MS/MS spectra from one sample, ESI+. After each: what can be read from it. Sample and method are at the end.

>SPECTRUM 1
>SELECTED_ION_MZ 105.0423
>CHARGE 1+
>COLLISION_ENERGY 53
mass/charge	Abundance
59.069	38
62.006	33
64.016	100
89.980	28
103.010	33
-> Best ion formula, uncertain: C4H6N2Na+. Another ion of the same compound would help confirm this. It comes off at 13.0 min.

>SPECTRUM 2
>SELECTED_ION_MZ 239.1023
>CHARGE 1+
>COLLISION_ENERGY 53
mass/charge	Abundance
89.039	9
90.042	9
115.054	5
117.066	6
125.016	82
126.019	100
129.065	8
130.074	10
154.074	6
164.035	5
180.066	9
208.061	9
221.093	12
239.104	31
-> The ion is C13H17ClNO+. What was isolated is the M+1 isotope of that ion. It comes off at 13.0 min.

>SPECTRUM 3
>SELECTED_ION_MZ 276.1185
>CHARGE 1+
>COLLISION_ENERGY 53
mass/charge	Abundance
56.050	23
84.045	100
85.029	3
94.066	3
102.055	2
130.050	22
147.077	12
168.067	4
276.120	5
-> Tentatively gamma-Glutamylglutamine, NC(=O)CCC(NC(=O)CCC(N)C(=O)O)C(=O)O (C10H17N3O6, [M+H]+). It comes off at 13.0 min.
Structure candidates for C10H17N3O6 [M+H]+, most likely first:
  0.70 gamma-Glutamylglutamine, NC(=O)CCC(NC(=O)CCC(N)C(=O)O)C(=O)O
  0.04 Gln-Glu, NC(=O)CCC(N)C(=O)NC(CCC(=O)O)C(=O)O
  0.26 not listed
Peak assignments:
  276.120: C10H18N3O6+ (precursor)
  147.077: C5H11N2O3+ (C5H7NO3 lost)
  130.050: C5H8NO3+ (C5H10N2O3 lost)
  84.045: C4H6NO+ (C6H12N2O5 lost)
  56.050: C3H6N+

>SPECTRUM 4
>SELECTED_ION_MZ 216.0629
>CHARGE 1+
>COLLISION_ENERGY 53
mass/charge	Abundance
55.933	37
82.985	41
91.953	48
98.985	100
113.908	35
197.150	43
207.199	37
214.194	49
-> The ion is C5H15NO6P+. A better scan would help confirm this. Much of the strong signal is not assigned to this ion. It comes off at 13.0 min.

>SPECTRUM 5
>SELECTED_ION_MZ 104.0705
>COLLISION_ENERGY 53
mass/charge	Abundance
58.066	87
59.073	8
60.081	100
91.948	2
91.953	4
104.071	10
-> Likely formula C4H9NO2 ([M+H]+, ion C4H10NO2+). The spectrum may be mixed. It comes off at 13.0 min.
Peak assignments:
  104.071: C4H10NO2+ (precursor)
  60.081: C3H10N+ (CO2 lost)
  58.066: C3H8N+ (CH2O2 lost)

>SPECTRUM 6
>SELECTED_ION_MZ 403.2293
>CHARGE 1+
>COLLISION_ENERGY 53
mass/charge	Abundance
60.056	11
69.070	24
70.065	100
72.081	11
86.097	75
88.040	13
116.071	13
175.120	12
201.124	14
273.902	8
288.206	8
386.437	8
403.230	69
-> Tentatively Asp-Ile-Arg, CCC(C)C(NC(=O)C(N)CC(=O)O)C(=O)NC(CCCN=C(N)N)C(=O)O or a related isomer (C16H30N6O6, [M+H]+). It comes off at 13.0 min.
Structure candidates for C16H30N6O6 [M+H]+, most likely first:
  0.54 Asp-Ile-Arg, CCC(C)C(NC(=O)C(N)CC(=O)O)C(=O)NC(CCCN=C(N)N)C(=O)O
  0.46 not listed
Peak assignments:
  403.230: C16H31N6O6+ (precursor)
  201.124: C9H17N2O3+
  175.120: C6H15N4O2+
  116.071: C5H10NO2+
  88.040: C3H6NO2+
  86.097: C5H12N+
  72.081: C4H10N+
  70.065: C4H8N+
  69.070: C5H9+

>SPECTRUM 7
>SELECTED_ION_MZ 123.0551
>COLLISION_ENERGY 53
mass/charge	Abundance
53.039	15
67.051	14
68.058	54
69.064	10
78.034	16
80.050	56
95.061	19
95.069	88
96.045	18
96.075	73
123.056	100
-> The ion is C6H7N2O+. The spectrum may be mixed. It comes off at 13.0 min.

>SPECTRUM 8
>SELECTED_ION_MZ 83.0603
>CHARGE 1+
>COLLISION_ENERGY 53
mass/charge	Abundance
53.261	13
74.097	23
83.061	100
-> Best ion formula, uncertain: C4H7N2+. A better scan would help confirm this. It comes off at 13.0 min.

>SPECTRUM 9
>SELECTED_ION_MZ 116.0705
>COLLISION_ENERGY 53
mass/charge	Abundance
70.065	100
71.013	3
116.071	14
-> Likely formula C5H9NO2 ([M+H]+, ion C5H10NO2+). It comes off at 13.0 min.
Structure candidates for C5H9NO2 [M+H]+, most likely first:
  0.41 Proline, O=C(O)C1CCCN1
  0.59 not listed
Peak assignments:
  116.071: C5H10NO2+ (precursor)
  70.065: C4H8N+ (CH2O2 lost)

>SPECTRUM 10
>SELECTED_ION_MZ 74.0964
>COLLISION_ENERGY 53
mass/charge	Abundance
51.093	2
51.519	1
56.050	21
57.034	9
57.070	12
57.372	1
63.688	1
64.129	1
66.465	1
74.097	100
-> Best ion formula, uncertain: C4H12N+. It comes off at 13.0 min.

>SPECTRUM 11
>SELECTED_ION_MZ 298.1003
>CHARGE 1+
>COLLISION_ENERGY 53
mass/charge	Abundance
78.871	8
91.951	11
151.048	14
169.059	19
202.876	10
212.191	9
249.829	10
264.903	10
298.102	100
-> The ion is C10H17N3NaO6+. Another ion of the same compound would help confirm this. It comes off at 13.0 min.

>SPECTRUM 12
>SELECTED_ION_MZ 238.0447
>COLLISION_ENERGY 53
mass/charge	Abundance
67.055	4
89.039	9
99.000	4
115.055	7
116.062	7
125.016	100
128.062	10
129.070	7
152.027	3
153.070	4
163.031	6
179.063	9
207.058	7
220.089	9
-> Best ion formula, uncertain: C5H14NNaO6P+. Another ion of the same compound would help confirm this. Much of the strong signal is not assigned to this ion. The spectrum may be mixed. It comes off at 13.0 min.

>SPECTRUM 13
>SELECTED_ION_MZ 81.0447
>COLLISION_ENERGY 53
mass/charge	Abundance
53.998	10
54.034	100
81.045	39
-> Likely formula C4H4N2 ([M+H]+, ion C4H5N2+). It comes off at 13.1 min.
Structure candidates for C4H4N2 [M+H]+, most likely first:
  0.29 Pyrimidine, c1cncnc1
  0.07 Pyridazine, c1ccnnc1
  0.07 Pyrazine, c1cnccn1
  0.57 not listed
Peak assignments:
  81.045: C4H5N2+ (precursor)
  54.034: C3H4N+ (HCN lost)

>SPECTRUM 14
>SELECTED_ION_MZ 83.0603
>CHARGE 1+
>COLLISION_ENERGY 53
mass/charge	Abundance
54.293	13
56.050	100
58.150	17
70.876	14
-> Likely formula C4H6N2 ([M+H]+, ion C4H7N2+). A better scan would help confirm this. It comes off at 13.1 min.
Structure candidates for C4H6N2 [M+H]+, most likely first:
  0.33 Fomepizole, Cc1cn[nH]c1
  0.12 1-Methylimidazole, Cn1ccnc1
  0.05 4-methylimidazole, Cc1cnc[nH]1
  0.50 not listed
Peak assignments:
  56.050: C3H6N+ (HCN lost)

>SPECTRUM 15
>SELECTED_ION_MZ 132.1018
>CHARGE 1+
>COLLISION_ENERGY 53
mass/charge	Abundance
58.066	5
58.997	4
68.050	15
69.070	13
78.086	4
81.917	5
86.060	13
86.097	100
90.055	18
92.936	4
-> Tentatively Leucine, CC(C)CC(N)C(=O)O or a related isomer (C6H13NO2, [M+H]+). It comes off at 13.1 min.
Structure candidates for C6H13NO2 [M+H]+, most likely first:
  0.54 Leucine, CC(C)CC(N)C(=O)O
  0.06 Isoleucine, CCC(C)C(N)C(=O)O
  0.40 not listed
Peak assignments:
  90.055: C3H8NO2+ (C3H6 lost)
  86.097: C5H12N+ (CH2O2 lost)
  86.060: C4H8NO+ (C2H6O lost)
  69.070: C5H9+ (CH5NO2 lost)
  68.050: C4H6N+ (C2H8O2 lost)
  58.066: C3H8N+ (C3H6O2 lost)

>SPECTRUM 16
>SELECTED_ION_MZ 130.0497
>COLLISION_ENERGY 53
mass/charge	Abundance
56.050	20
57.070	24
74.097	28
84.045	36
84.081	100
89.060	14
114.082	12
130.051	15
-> Likely formula C5H7NO3 ([M+H]+, ion C5H8NO3+). The spectrum may be mixed. It comes off at 13.1 min.

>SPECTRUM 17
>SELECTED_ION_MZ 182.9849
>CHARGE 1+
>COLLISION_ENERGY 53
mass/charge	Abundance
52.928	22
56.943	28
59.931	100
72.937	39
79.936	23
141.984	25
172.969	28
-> Likely inorganic or metal-containing ion. It comes off at 13.1 min.

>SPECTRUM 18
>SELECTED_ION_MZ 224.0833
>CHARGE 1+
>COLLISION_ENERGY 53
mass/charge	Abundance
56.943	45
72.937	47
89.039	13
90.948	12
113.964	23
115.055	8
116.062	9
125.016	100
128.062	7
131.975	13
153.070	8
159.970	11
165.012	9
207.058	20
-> The ion is C12H15ClNO+. Much of the strong signal is not assigned to this ion. It comes off at 13.1 min.

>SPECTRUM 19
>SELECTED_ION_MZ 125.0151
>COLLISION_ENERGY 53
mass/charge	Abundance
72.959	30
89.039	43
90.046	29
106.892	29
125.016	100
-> Best ion formula, uncertain: C7H6Cl+. It comes off at 13.1 min.
Peak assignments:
  125.016: C7H6Cl+ (precursor)
  90.046: C7H6+•
  89.039: C7H5+ (HCl lost)

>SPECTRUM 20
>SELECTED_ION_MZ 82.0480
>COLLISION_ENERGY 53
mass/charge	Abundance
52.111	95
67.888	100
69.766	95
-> Best ion formula, uncertain: C4H5N2+. What was isolated is the M+1 isotope of that ion. It comes off at 13.1 min.

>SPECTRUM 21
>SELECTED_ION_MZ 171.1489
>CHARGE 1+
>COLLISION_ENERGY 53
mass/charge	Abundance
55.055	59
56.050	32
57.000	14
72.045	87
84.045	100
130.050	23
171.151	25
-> Tentatively 3-Cyclohexyl-1,1-dimethylurea, CN(C)C(=O)NC1CCCCC1 (C9H18N2O, [M+H]+). It comes off at 13.1 min.
Structure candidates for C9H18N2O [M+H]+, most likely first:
  0.51 3-Cyclohexyl-1,1-dimethylurea, CN(C)C(=O)NC1CCCCC1
  0.49 not listed
Peak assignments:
  171.151: C9H19N2O+ (precursor)
  84.045: C4H6NO+ (C5H13N lost)
  72.045: C3H6NO+ (C6H13N lost)
  56.050: C3H6N+ (C6H13NO lost)
  55.055: C4H7+ (C5H12N2O lost)

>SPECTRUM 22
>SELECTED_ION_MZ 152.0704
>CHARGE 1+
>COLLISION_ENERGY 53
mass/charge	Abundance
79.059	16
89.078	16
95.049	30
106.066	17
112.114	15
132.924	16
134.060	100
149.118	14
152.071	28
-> Likely formula C8H9NO2 ([M+H]+, ion C8H10NO2+). It comes off at 13.1 min.
Peak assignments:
  152.071: C8H10NO2+ (precursor)
  134.060: C8H8NO+ (H2O lost)
  106.066: C7H8N+ (CH2O2 lost)
  95.049: C6H7O+ (C2H3NO lost)

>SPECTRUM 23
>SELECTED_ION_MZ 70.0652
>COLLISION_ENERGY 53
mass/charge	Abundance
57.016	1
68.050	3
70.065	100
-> The ion is C4H8N+. May be an in-source fragment. It comes off at 13.1 min.

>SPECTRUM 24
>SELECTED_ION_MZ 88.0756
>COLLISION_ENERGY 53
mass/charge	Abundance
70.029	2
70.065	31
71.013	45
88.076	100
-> Likely formula C4H9NO ([M+H]+, ion C4H10NO+). It comes off at 13.2 min.

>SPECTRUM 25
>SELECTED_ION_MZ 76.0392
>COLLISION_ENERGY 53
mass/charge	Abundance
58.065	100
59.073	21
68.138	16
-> The ion is C2H6NO2+. Much of the strong signal is not assigned to this ion. It comes off at 13.2 min.

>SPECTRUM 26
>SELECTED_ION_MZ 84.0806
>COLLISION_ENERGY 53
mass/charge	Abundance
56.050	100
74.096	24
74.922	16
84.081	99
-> Likely formula C5H9N ([M+H]+, ion C5H10N+). The spectrum may be mixed. It comes off at 13.2 min.
Structure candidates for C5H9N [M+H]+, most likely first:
  0.17 Pentanenitrile, CCCCC#N
  0.07 2-Methylbutyronitrile, CCC(C)C#N
  0.04 1-methyl-1-azaspiro[2.2]pentane, CN1CC12CC2
  0.72 not listed
Peak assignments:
  84.081: C5H10N+ (precursor)
  56.050: C3H6N+ (C2H4 lost)

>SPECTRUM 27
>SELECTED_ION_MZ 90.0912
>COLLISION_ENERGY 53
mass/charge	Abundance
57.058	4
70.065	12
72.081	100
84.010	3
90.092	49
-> Tentatively Dimethylethanolamine, CN(C)CCO (C4H11NO, [M+H]+). The spectrum may be mixed. It comes off at 13.2 min.
Structure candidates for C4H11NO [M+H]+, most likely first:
  0.58 Dimethylethanolamine, CN(C)CCO
  0.42 not listed
Peak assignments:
  90.092: C4H12NO+ (precursor)
  72.081: C4H10N+ (H2O lost)

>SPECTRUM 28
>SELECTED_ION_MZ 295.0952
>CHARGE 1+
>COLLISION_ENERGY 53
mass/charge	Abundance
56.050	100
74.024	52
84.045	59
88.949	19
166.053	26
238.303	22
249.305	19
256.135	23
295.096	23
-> Precursor loses C5H7NO3 to 166.053. Ranked ion formulas (unconfirmed): C10H19N2O6S+ (62% of fragment height); C13H16ClN4O2+ (62% of fragment height). Top candidate: [M+H]+ of C10H18N2O6S. Assuming C10H19N2O6S+: peaks explained: 166.053 C5H12NO3S+, 84.045 C4H6NO+, 74.024 C2H4NO2+, 56.050 C3H6N+. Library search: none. It comes off at 13.2 min.

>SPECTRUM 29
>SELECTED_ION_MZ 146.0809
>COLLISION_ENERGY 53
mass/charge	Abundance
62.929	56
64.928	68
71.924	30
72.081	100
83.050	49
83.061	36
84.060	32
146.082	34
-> The ion is C6H12NO3+. A better scan would help confirm this. Much of the strong signal is not assigned to this ion. It comes off at 13.2 min.

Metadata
Source: Rattus norvegicus
Instrument: Thermo Q Exactive Orbitrap
Study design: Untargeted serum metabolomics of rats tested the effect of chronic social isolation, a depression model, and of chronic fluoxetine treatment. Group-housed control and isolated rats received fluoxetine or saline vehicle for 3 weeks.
Treatment: fluoxetine
Dose: 15 mg/kg/day
Health: control (group housed)
Time: 3 weeks treatment
Material: serum
Data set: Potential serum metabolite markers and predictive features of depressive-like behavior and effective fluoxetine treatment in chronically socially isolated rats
